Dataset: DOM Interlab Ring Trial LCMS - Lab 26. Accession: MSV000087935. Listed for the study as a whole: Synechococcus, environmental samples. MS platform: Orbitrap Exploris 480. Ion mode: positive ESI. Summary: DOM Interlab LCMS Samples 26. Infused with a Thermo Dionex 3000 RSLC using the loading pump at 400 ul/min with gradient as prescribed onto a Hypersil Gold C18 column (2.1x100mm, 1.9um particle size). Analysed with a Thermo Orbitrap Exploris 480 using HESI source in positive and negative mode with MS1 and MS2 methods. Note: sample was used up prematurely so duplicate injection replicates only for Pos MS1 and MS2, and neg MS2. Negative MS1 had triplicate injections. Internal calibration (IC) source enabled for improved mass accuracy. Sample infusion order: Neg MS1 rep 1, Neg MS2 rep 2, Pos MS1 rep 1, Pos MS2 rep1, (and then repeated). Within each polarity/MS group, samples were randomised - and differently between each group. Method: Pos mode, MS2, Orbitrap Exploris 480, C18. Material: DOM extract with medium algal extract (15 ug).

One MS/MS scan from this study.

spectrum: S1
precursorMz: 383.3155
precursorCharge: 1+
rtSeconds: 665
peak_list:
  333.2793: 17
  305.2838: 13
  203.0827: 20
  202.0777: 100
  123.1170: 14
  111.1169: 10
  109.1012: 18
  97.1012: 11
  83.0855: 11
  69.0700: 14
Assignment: Tentative composition C23H43O4+.
